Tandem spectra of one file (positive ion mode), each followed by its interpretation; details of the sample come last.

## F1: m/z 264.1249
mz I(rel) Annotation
73.0287 65 C3H5O2+
81.0700 28 C6H9+
87.0441 47 C4H7O2+
89.0597 100 C4H9O2+
97.1011 43 C7H13+
102.0677 26
102.0914 30 C5H12NO+
125.0961 62 C8H13O+
133.0861 34
144.1013 25 C7H14NO2+
174.0724 31
191.1012 27
193.0654 42
193.0868 35
196.0853 35
202.0925 55
211.0989 37 C8H19O4S+ loss of C3H3N
247.0991 31 C11H19O4S+ loss of NH3
Best ion formula, uncertain: C11H22NO4S+. This scan alone may not settle the call. RT 184 s.

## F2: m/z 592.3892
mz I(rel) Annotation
87.0441 11 C4H7O2+
89.0597 100 C4H9O2+
133.0858 67
177.1120 19 C8H17O4+
C26H58NO13+; most likely C26H54O13 as [M+NH4]+. No structure assigned. Class: Organooxygen compounds. RT 178 s.
Ranked candidates for C26H54O13 [M+NH4]+: 0.43 CCOCCOCCOCCOCCOCCOCCOCCOCCOCCOCCOCCOCCO | 0.05 OCCOCCOCCOCCOCCOCCCCOCCOCCOCCOCCOCCOCCO | 0.52 something else

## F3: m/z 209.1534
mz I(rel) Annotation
71.0494 39 C4H7O+
84.9597 100
85.0649 20 C5H9O+
93.0697 19 C7H9+
99.0440 48 C5H7O2+
102.9701 21
107.0854 26 C8H11+
109.1012 23 C8H13+
121.1011 18 C9H13+ loss of C4H8O2
123.0803 84 C8H11O+ loss of C5H10O
133.1010 33
135.0804 35 C9H11O+ loss of C4H10O
143.9967 20
151.1117 73 C10H15O+ loss of C3H6O
173.1323 19 C13H17+ loss of 2 H2O
184.9688 18
185.9693 37
186.9647 67
C13H21O2+; most likely C13H20O2 as [M+H]+. No structure assigned. RT 182 s.
Ranked candidates for C13H20O2 [M+H]+: 0.10 CC(=O)C=CC12OC1(C)CCCC2(C)C | 0.05 CC(=O)C=CC1C(C)=CC(O)CC1(C)C | 0.85 something else

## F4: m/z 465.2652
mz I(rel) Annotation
83.0494 1 C5H7O+
84.0447 1
87.0439 4 C4H7O2+
89.0597 14 C4H9O2+
93.0699 1 C7H9+
111.0805 1 C7H11O+
126.0551 1
133.0859 7
138.0547 1
166.0326 2
177.1125 1 C8H17O4+
227.2009 5 C14H27O2+
337.1707 1
348.1591 1
356.1443 2
443.2057 1
447.3493 1
465.2682 100 C20H42NaO10+ precursor
C20H42NaO10+; most likely C20H42O10 as [M+Na]+. No structure assigned. Class: Organooxygen compounds. This ion alone may not settle the call. RT 187 s.

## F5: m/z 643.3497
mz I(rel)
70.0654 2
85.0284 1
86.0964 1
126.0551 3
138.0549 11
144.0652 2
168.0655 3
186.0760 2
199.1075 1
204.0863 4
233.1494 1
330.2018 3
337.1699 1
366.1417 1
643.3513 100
By mass alone: 168.0655 C8H10NO3+, 144.0652 C6H10NO3+, 138.0549 C7H8NO2+, 126.0551 C6H8NO2+, 86.0964 C5H12N+, 85.0284 C4H5O2+, 70.0654 C4H8N+. Often a marker: 70.0654 (proline immonium); isomers are possible. RT 187 s.

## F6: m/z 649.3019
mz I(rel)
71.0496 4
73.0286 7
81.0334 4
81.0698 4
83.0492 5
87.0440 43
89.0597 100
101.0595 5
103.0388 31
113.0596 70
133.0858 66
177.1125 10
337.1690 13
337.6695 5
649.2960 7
By mass alone: 113.0596 C6H9O2+, 103.0388 C4H7O3+, 89.0597 C4H9O2+, 87.0440 C4H7O2+, 83.0492 C5H7O+, 73.0286 C3H5O2+. Often a marker: 89.0597 (polyethylene glycol unit); isomers are possible. Candidate ion formulas, none certain: C25H49N2O17+ (score 0.15, explains 97%). RT 187 s.

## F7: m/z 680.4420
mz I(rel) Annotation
87.0441 14 C4H7O2+
89.0597 100 C4H9O2+
131.0702 4 C6H11O3+
133.0858 58
177.1120 16 C8H17O4+
C30H66NO15+; most likely C30H62O15 as [M+NH4]+. No structure assigned. Class: Organooxygen compounds. RT 189 s.
Ranked candidates for C30H62O15 [M+NH4]+: 0.43 CCOCCOCCOCCOCCOCCOCCOCCOCCOCCOCCOCCOCCOCCOCCO | 0.17 OCCOCCOCCOCCOCCOCCOCCCCOCCOCCOCCOCCOCCOCCOCCO | 0.40 something else

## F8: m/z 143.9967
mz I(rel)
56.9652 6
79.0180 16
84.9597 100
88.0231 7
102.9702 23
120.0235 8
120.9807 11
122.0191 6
Reads as inorganic or metal-containing ion. RT 185 s.

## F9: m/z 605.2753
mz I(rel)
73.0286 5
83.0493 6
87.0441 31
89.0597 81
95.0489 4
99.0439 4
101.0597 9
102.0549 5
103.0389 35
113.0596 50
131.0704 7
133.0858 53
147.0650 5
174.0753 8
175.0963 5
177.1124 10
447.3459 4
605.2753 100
Candidate ion formulas, none certain: C23H45N2O16+ (score 0.81, explains 97%). Assuming C23H45N2O16+: main product ions: 177.1124 C8H17O4+, 175.0963 C8H15O4+, 174.0753 C7H12NO4+, 147.0650 C6H11O4+, 131.0704 C6H11O3+, 113.0596 C6H9O2+, 103.0389 C4H7O3+, 102.0549 C4H8NO2+, 101.0597 C5H9O2+, 99.0439 C5H7O2+, 95.0489 C6H7O+, 89.0597 C4H9O2+, 87.0441 C4H7O2+, 83.0493 C5H7O+, 73.0286 C3H5O2+. RT 181 s.

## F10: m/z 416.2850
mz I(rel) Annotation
73.0650 54 C4H9O+ (piece *CCOCC)
87.0440 5 C4H7O2+
89.0597 100 C4H9O2+
117.0909 65 C6H13O2+ (piece *CCOCCOCC)
133.0858 55
161.1172 17 C8H17O3+ (piece *CCOCCOCCOCC)
177.1121 13 C8H17O4+
399.2589 12 C18H39O9+ loss of NH3
[M+NH4]+ of C18H38O9, probably 3,6,9,12,15,18,21,24-octaoxahexacosan-1-ol, CCOCCOCCOCCOCCOCCOCCOCCOCCO. RT 185 s.
Ranked candidates for C18H38O9 [M+NH4]+: 0.74 3,6,9,12,15,18,21,24-octaoxahexacosan-1-ol, CCOCCOCCOCCOCCOCCOCCOCCOCCO | 0.26 something else

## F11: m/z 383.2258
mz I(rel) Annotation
59.0497 11 C3H7O+
87.0441 100 C4H7O2+
89.0597 73 C4H9O2+
103.0752 8 C5H11O2+
105.0699 6 C8H9+
109.0050 12
131.0702 26 C6H11O3+
133.0859 35
153.0310 5
175.0961 11 C8H15O4+
343.0961 11
361.1065 26
364.2197 5
C17H35O9+; most likely C17H34O9 as [M+H]+. No structure assigned. RT 177 s.
Ranked candidates for C17H34O9 [M+H]+: 0.13 COCCOCCOCCOCCOCCOCCOCCC(=O)OC | 0.06 2-methoxy-1,4,7,10,13,16,19,22-octaoxacyclotetracosane, COC1COCCOCCOCCOCCOCCOCCOCCO1 | 0.81 something else

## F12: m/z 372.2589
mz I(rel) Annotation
73.0650 56 C4H9O+ (piece *CCOCC)
89.0597 100 C4H9O2+
117.0909 68 C6H13O2+ (piece *CCOCCOCC)
133.0858 54
161.1172 19 C8H17O3+ (piece *CCOCCOCCOCC)
177.1120 14 C8H17O4+
355.2326 20 C16H35O8+ loss of NH3
[M+NH4]+ of C16H34O8, probably CCOCCOCCOCCOCCOCCOCCOCCO. Class: Organooxygen compounds. RT 176 s.
Ranked candidates for C16H34O8 [M+NH4]+: 0.73 CCOCCOCCOCCOCCOCCOCCOCCO | 0.27 something else

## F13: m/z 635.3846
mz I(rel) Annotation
87.0441 16 C4H7O2+
89.0597 100 C4H9O2+ (piece *CCOCCO)
133.0858 52
177.1120 11 C8H17O4+ (piece *CCOCCOCCOCCO)
[M+H]+ of C28H58O15, probably HO-PEG14-OH, OCCOCCOCCOCCOCCOCCOCCOCCOCCOCCOCCOCCOCCOCCO. RT 189 s.
Ranked candidates for C28H58O15 [M+H]+: 0.83 HO-PEG14-OH, OCCOCCOCCOCCOCCOCCOCCOCCOCCOCCOCCOCCOCCOCCO | 0.17 something else

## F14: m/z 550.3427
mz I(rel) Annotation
59.0495 11 C3H7O+
87.0441 89 C4H7O2+
89.0597 100 C4H9O2+
103.0389 5 C4H7O3+
103.0753 10 C5H11O2+
131.0702 27 C6H11O3+
133.0858 60
163.0963 5 C7H15O4+
175.0963 17 C8H15O4+
177.1120 16 C8H17O4+
219.1227 4 C10H19O5+
C23H52NO13+; most likely C23H48O13 as [M+NH4]+. No structure assigned. RT 176 s.

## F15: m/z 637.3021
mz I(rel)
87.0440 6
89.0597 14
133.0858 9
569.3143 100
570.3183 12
Candidate ion formulas, none certain: C33H49O10S+ (score 0.53, explains 100%). If right, neutral C33H48O10S, [M+H]+. Assuming C33H49O10S+: assigned ions: 89.0597 C4H9O2+, 87.0440 C4H7O2+. RT 179 s.

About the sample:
Organism: Homo sapiens
Acquired on: Q Exactive
Study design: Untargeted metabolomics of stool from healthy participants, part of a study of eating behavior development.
Extract: ethanol-water (9:1)
Clinical group: healthy
Method: C18 RP-UHPLC, Q Exactive, positive mode
Material: stool
Project: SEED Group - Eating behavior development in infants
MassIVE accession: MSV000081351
